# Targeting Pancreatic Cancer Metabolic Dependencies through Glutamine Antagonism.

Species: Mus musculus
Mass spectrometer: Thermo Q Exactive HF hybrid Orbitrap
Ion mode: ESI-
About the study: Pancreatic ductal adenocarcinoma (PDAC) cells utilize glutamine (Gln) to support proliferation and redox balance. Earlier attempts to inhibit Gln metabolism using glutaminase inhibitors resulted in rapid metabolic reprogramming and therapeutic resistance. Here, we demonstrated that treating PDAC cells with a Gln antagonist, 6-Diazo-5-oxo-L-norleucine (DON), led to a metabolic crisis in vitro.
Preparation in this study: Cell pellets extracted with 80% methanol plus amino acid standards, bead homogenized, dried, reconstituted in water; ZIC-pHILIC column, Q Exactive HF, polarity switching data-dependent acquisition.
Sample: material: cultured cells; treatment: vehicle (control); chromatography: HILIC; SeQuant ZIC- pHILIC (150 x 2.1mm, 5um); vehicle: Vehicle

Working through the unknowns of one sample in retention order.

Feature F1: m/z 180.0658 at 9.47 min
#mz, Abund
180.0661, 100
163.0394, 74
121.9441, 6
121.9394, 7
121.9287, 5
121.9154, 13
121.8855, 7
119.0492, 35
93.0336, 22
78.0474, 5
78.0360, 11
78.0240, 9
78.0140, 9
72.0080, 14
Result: Neutral losses: NH3 to 163.0394.

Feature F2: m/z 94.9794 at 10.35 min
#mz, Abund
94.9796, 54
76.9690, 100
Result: Reads as inorganic or metal-containing ion. (p = 0.80)

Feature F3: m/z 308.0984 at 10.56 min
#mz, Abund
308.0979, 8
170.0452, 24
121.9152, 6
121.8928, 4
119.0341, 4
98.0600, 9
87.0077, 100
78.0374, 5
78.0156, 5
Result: Ion formula C11H18NO9-; adduct and structure open. A better scan would help confirm this.

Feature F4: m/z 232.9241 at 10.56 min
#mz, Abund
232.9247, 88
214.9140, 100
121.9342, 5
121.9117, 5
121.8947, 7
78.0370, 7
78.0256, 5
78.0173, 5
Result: Reads as inorganic or metal-containing ion. (p = 0.80)

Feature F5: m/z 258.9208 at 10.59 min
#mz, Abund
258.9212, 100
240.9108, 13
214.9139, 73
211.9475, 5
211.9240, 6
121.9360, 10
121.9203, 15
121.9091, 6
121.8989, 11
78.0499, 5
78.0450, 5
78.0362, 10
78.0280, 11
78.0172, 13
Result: Reads as inorganic or metal-containing ion. (p = 0.80)

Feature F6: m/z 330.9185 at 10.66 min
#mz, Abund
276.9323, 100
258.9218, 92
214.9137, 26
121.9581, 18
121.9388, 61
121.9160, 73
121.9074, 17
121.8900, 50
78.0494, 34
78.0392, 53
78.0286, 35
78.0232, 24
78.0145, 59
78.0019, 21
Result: Reads as inorganic or metal-containing ion. (p = 0.65)

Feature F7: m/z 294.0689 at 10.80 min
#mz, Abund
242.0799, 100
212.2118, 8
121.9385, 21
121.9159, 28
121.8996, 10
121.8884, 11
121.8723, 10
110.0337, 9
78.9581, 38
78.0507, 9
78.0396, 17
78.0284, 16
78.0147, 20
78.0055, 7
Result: Tentative composition C8H20ClNO6P-. The selected precursor is its M+2 isotope peak.

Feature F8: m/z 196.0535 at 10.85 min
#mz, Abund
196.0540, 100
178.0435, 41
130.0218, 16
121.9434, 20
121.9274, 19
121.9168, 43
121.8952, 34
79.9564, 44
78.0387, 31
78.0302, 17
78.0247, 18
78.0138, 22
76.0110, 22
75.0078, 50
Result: Tentative composition C6H11O7-. The selected precursor is its M+1 isotope peak.

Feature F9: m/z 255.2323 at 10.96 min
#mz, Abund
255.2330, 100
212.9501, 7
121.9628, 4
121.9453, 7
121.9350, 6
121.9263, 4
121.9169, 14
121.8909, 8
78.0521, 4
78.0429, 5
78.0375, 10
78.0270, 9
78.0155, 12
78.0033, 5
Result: Tentative composition C16H31O2-. A better scan would help confirm this.

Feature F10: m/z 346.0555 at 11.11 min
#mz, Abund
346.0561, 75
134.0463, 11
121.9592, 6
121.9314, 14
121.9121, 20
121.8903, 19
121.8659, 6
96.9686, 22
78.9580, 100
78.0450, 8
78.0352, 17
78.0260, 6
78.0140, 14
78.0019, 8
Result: Ion formula C10H13N5O7P-; adduct and structure open.

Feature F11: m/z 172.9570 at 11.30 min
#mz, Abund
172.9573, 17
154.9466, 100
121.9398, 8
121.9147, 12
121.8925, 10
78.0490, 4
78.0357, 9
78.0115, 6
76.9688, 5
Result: Reads as inorganic or metal-containing ion. (p = 0.80)

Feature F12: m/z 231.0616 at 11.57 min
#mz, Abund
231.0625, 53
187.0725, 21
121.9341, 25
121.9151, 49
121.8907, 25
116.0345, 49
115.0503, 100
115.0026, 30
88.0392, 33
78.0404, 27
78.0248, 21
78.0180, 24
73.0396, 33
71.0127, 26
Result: Neutral losses: CO2 to 187.0725.

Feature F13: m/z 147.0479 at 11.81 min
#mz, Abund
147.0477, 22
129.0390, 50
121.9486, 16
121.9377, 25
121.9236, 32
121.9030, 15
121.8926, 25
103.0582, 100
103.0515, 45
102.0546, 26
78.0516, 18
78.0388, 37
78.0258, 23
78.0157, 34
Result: Neutral losses: H2O to 129.0390, CO2 to 103.0582.

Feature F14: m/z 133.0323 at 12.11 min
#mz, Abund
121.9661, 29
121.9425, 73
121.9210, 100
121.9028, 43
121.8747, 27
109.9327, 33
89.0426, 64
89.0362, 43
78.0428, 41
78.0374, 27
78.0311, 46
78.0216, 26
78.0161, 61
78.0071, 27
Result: Neutral losses: CO2 to 89.0426.

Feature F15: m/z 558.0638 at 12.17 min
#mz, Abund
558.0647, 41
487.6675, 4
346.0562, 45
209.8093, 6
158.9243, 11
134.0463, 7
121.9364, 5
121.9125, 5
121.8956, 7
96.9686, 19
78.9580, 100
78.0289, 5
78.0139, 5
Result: Ion formula C15H22N5O14P2-; adduct and structure open. A better scan would help confirm this.

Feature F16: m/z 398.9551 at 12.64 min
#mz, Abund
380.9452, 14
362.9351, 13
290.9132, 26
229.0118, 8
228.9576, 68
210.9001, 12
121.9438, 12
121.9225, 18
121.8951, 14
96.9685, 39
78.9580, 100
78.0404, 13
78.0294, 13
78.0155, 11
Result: Reads as inorganic or metal-containing ion. (p = 0.80)

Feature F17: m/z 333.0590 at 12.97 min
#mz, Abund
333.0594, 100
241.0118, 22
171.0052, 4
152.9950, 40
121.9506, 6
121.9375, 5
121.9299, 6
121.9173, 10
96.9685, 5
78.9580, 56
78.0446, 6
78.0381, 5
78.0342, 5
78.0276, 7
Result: Ion formula C9H18O11P-; adduct and structure open. A better scan would help confirm this.

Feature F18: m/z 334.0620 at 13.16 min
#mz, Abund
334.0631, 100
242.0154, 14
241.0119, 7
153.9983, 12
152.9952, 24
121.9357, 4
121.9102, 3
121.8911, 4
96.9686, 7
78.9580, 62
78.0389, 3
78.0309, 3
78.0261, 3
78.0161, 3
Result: Probably not a sample metabolite as such: magnesium adduct ion, MgC17H14N2O2S-. (p = 0.55)

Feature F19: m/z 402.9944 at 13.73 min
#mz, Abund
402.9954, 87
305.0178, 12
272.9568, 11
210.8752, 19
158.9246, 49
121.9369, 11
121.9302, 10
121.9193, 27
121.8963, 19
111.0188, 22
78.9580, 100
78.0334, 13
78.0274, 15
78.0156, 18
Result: Ion formula C9H13N2O12P2-; adduct and structure open.

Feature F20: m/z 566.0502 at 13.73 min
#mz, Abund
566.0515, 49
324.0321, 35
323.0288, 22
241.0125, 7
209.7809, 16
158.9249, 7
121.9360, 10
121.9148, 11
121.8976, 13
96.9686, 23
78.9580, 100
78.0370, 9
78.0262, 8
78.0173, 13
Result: Ion formula C15H23N2O17P2-; adduct and structure open. The selected precursor is its M+1 isotope peak.

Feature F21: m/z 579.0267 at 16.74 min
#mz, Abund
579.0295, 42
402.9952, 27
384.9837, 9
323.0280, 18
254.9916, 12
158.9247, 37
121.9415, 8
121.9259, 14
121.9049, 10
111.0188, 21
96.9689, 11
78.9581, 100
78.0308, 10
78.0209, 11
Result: Ion formula C15H21N2O18P2-; adduct and structure open. A better scan would help confirm this.

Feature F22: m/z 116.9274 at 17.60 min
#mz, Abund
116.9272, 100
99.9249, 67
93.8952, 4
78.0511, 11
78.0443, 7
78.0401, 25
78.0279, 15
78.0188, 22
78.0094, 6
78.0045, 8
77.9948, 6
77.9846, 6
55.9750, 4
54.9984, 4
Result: Reads as inorganic or metal-containing ion. A better scan would help confirm this. (p = 0.78)

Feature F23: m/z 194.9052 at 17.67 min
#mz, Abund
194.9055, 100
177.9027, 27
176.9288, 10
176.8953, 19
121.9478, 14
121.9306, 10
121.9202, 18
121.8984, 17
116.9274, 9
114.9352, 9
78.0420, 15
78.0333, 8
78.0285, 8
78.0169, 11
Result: Reads as inorganic or metal-containing ion. (p = 0.80)

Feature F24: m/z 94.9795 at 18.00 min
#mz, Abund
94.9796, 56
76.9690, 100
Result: Reads as inorganic or metal-containing ion. (p = 0.80)

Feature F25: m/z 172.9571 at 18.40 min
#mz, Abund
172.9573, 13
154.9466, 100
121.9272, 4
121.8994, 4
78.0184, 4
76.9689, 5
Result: Reads as inorganic or metal-containing ion. (p = 0.80)

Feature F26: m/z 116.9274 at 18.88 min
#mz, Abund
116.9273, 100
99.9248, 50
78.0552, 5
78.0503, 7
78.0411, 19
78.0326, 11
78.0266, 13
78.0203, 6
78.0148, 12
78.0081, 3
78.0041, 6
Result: Reads as inorganic or metal-containing ion. A better scan would help confirm this. (p = 0.78)

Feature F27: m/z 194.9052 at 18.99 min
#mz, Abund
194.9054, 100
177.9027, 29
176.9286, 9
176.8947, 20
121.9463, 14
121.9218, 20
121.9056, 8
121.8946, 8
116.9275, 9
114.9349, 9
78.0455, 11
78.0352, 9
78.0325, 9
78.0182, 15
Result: Reads as inorganic or metal-containing ion. (p = 0.80)

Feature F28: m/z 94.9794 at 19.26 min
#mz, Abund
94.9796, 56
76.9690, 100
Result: Reads as inorganic or metal-containing ion. (p = 0.80)

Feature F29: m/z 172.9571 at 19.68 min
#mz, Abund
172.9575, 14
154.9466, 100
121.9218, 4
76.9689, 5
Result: Reads as inorganic or metal-containing ion. (p = 0.80)
